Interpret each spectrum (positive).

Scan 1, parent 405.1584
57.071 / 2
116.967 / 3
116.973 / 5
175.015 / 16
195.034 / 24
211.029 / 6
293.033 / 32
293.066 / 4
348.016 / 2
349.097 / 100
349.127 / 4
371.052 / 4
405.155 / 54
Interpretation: Neutral losses: C4H8 to 349.097. Formula candidates: C18H31O6P2+, score 0.27. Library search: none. tR 56 s.

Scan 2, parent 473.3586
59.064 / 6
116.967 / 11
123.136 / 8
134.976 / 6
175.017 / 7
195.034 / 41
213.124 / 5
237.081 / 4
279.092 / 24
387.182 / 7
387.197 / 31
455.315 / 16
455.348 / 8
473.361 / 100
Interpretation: Tentative composition C30H49O4+. This scan alone may not settle the call. tR 56 s.

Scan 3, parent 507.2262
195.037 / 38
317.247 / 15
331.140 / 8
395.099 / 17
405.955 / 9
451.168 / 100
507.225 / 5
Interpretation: Formula candidates: C23H41O8P2+, score 0.08. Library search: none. tR 57 s.

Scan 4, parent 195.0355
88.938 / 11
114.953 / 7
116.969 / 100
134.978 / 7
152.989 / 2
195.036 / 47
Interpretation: Likely inorganic or metal-containing ion. (p = 0.80). tR 58 s.

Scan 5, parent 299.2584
57.076 / 8
79.058 / 5
130.940 / 12
161.136 / 5
187.002 / 8
189.163 / 4
239.127 / 5
243.061 / 4
245.225 / 8 "C18H29+ loss of 3 H2O"
253.253 / 5 "C17H33O+ loss of CH2O2"
263.236 / 22 "C18H31O+ loss of 2 H2O"
281.247 / 100 "C18H33O2+ loss of H2O"
281.276 / 8
299.257 / 45 "precursor"
Interpretation: C18H35O3+; most likely C18H34O3 as [M+H]+. No structure assigned. This scan alone may not settle the call. (p = 0.84). tR 58 s.
Ranked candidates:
- 6% 10-Oxooctadecanoic acid, CCCCCCCCC(=O)CCCCCCCCC(=O)O as [M+H]+
- 3% 12-Oxooctadecanoic acid, CCCCCCC(=O)CCCCCCCCCCC(=O)O as [M+H]+
- 3% 9,10-Dihydroxystearic acid, CCCCCCCCC(O)C(O)CCCCCCCC(=O)O as [M+H-H2O]+
- 88% none of these

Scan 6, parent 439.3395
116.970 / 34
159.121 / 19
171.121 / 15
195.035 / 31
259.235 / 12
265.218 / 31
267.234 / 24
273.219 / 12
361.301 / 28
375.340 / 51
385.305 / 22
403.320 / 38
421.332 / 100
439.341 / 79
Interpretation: Neutral losses: H2O to 421.332, 2 H2O to 403.320. Formula: undetermined. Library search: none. tR 59 s.

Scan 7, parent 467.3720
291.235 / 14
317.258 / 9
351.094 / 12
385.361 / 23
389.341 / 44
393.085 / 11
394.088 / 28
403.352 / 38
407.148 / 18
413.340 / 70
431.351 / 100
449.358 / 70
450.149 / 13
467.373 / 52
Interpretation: Tentative composition C28H51O5+. This scan alone may not settle the call. tR 59 s.

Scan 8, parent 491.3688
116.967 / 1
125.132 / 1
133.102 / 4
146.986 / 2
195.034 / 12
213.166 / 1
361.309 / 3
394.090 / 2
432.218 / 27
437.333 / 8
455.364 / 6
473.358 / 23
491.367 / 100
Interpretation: Neutral losses: H2O to 473.358. Small ions: 133.102 C10H13+. Formula: undetermined. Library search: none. tR 59 s.

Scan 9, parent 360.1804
105.034 / 17 "C7H5O+"
163.076 / 100 "C10H11O2+"
343.154 / 17 "C20H23O5+ loss of NH3"
360.177 / 3 "precursor"
Interpretation: Tentatively Di(propylene glycol) dibenzoate, CC(COCC(C)OC(=O)c1ccccc1)OC(=O)c1ccccc1 or a related isomer (C20H22O5, [M+NH4]+). (p = 0.58). tR 60 s.
Ranked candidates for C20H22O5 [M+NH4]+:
- 40% Di(propylene glycol) dibenzoate, CC(COCC(C)OC(=O)c1ccccc1)OC(=O)c1ccccc1
- 8% 3-(3-benzoyloxypropoxy)propyl benzoate, O=C(OCCCOCCCOC(=O)c1ccccc1)c1ccccc1
- 4% 2-(2-benzoyloxypropoxy)propyl benzoate, CC(COC(=O)c1ccccc1)OCC(C)OC(=O)c1ccccc1
- 3% 2-(1-benzoyloxypropan-2-yloxy)propyl benzoate, CC(COC(=O)c1ccccc1)OC(C)COC(=O)c1ccccc1
- 45% none of these

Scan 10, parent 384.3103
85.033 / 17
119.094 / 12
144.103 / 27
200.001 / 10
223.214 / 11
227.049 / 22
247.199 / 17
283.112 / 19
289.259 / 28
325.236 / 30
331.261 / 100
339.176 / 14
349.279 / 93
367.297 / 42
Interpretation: Tentative composition C22H42NO4+. tR 61 s.

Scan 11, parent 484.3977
189.161 / 4
263.195 / 5
277.212 / 4
291.232 / 6
307.229 / 7
385.341 / 12
389.342 / 19 "C26H45O2+ loss of C2H9NO3"
403.356 / 64 "C27H47O2+ loss of CH7NO3"
413.339 / 37
431.352 / 100 "C28H47O3+ loss of 2 H2O + NH3"
449.359 / 54
449.396 / 4
467.370 / 76
484.395 / 23 "precursor"
Interpretation: Tentative composition C28H54NO5+. Another ion of the same compound would help confirm this. (p = 0.72). tR 61 s.

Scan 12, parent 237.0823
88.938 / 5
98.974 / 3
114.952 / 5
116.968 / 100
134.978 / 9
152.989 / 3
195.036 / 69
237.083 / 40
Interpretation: Reads as calcium adduct ion (CaC8H21O3S+). (p = 0.93). tR 63 s.

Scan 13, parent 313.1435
91.056 / 87
118.087 / 5
119.091 / 3
149.024 / 100 "C8H5O3+"
205.087 / 26 "C12H13O3+"
212.122 / 2
295.191 / 2
313.143 / 25 "precursor"
Interpretation: [M+H]+ of C19H20O4; probably Benzyl butyl phthalate, CCCCOC(=O)c1ccccc1C(=O)OCc1ccccc1 or a near isomer. This scan alone may not settle the call. (p = 0.80). tR 63 s.
Ranked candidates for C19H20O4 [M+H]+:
- 80% Benzyl butyl phthalate, CCCCOC(=O)c1ccccc1C(=O)OCc1ccccc1
- 20% none of these

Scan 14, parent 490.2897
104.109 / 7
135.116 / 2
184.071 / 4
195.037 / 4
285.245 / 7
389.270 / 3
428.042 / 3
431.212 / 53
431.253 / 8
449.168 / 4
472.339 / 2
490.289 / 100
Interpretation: The ion is C22H46NNaO7P+. This scan alone may not settle the call. tR 63 s.

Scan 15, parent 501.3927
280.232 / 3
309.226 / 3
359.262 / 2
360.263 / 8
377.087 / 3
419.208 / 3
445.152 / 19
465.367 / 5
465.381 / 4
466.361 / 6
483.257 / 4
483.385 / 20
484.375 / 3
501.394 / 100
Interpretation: Tentative composition C32H53O4+. tR 64 s.

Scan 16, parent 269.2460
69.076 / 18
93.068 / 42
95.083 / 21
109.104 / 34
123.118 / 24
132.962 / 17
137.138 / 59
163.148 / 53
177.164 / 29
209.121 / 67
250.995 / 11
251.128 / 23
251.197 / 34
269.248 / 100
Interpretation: Formula: undetermined. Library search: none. tR 65 s.

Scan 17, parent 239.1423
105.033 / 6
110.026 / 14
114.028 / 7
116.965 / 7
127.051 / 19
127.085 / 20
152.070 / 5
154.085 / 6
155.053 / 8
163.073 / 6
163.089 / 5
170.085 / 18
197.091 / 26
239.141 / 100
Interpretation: Formula: undetermined. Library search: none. tR 68 s.

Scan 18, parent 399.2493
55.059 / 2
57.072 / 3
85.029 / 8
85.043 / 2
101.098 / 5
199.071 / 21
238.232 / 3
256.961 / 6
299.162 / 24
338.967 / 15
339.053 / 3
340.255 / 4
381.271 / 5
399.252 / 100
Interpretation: Tri(butoxyethyl)phosphate, CCCCOCCOP(=O)(OCCOCCCC)OCCOCCCC; C18H39O7P, [M+H]+. No standard was run. tR 71 s.

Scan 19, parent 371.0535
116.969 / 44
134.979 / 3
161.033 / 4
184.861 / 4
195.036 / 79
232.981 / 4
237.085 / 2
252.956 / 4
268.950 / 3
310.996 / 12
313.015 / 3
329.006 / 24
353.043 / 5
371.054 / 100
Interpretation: Likely metal adduct ion. (p = 0.78). tR 73 s.

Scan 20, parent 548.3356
86.100 / 2
104.107 / 2
125.001 / 4 "C2H6O4P+"
184.074 / 59 "C5H15NO4P+"
184.881 / 2
185.077 / 2
385.275 / 2
425.265 / 2
487.225 / 4
505.231 / 14
530.337 / 2
548.337 / 100 "precursor"
Interpretation: Tentative composition C27H51NO8P+. (p = 0.82). tR 78 s.

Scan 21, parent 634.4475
89.061 / 1
133.087 / 3
165.092 / 1
177.113 / 2 "C8H17O4+"
184.077 / 1 "C12H10NO+"
247.206 / 2 "C17H27O+"
291.233 / 5 "C19H31O2+"
300.144 / 1 "C14H22NO6+"
335.257 / 2 "C21H35O3+"
491.292 / 2
574.266 / 1
593.340 / 2
617.426 / 21 "C33H61O10+ loss of NH3"
634.451 / 100 "precursor"
Interpretation: [M+NH4]+ of C33H60O10; best candidate, uncertain: Nonoxynol-9, CCCCCCCCCc1ccc(OCCOCCOCCOCCOCCOCCOCCOCCOCCO)cc1. Class: Phenol ethers. (p = 0.63). tR 85 s.
Ranked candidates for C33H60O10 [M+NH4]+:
- 63% Nonoxynol-9, CCCCCCCCCc1ccc(OCCOCCOCCOCCOCCOCCOCCOCCOCCO)cc1
- 7% CCC(C)CCC(CC)c1ccc(OCCOCCOCCOCCOCCOCCOCCOCCOCCO)cc1
- 6% CCC(C)CC(C)(CC)c1ccc(OCCOCCOCCOCCOCCOCCOCCOCCOCCO)cc1
- 4% CCCCCCC(C)(C)c1ccc(OCCOCCOCCOCCOCCOCCOCCOCCOCCO)cc1
- 20% none of these

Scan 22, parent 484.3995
263.234 / 17
297.268 / 19
385.344 / 26
389.346 / 25
403.360 / 78 "C27H47O2+ loss of CH7NO3"
407.352 / 28 "C26H47O3+ loss of C2H7NO2"
413.338 / 17
413.357 / 17
421.369 / 62 "C27H49O3+ loss of CH5NO2"
431.350 / 100 "C28H47O3+ loss of 2 H2O + NH3"
441.260 / 12
449.361 / 83 "C28H49O4+ loss of H2O + NH3"
467.374 / 55 "C28H51O5+ loss of NH3"
484.400 / 24 "precursor"
Interpretation: Tentative composition C28H54NO5+. (p = 0.69). tR 88 s.

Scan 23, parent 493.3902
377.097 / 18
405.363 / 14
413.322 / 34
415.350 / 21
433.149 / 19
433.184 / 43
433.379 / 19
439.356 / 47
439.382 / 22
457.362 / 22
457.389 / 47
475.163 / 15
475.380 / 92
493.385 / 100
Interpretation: Neutral losses: H2O to 475.380. Formula: undetermined. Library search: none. tR 88 s.

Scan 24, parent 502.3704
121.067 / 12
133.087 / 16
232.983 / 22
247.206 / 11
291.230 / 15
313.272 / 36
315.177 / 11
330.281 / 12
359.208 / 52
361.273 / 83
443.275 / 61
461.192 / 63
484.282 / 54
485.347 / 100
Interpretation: [M+NH4]+ of C27H48O7; best candidate, uncertain: CCCCCCCCCc1ccc(OCCOCCOCCOCCOCCOCCO)cc1. tR 88 s.

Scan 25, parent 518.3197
86.099 / 1
146.982 / 13 "C2H5NaO4P+"
313.274 / 15 "C19H37O3+"
459.249 / 42 "C21H41NaO7P+ loss of C3H9N"
516.683 / 1
518.323 / 100 "precursor"
Interpretation: Tentatively the lipid LPC 16:0 (C24H50NO7P, [M+Na]+). (p = 0.64). tR 88 s.

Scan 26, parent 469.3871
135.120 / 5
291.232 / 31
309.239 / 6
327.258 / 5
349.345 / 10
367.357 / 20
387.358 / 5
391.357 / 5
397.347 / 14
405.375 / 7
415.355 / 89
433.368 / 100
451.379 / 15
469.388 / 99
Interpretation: Neutral losses: H2O to 451.379, 2 H2O to 433.368, 3 H2O to 415.355. Formula: undetermined. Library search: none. tR 93 s.

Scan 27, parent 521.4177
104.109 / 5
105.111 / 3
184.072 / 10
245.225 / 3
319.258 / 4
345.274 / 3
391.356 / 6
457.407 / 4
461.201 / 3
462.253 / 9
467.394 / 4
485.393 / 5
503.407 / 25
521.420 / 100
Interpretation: Neutral losses: H2O to 503.407. Formula: undetermined. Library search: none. tR 98 s.

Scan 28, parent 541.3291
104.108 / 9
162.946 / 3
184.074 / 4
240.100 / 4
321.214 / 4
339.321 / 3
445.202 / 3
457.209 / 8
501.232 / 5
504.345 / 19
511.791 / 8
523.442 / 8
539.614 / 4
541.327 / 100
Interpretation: Small ions: 104.108 C5H14NO+. Often a marker: 104.108 (choline); isomers are possible. Formula: undetermined. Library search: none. tR 106 s.

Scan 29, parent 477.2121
82.992 / 2
83.063 / 4
117.011 / 3
135.021 / 3
147.019 / 9
165.031 / 17 "C5H10O4P+"
183.042 / 24
215.078 / 3
229.003 / 49 "C5H11O6P2+"
379.107 / 21 "C15H25O7P2+ loss of C7H14"
417.159 / 7 "C19H31O6P2+ loss of C3H8O"
435.170 / 100 "C19H33O7P2+ loss of C3H6"
477.215 / 38 "precursor"
Interpretation: Tentative composition C22H39O7P2+. (p = 0.74). tR 108 s.

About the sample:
Organism listed for the study: Homo sapiens/Rattus norvegicus
Method: QTOF positive mode
Title: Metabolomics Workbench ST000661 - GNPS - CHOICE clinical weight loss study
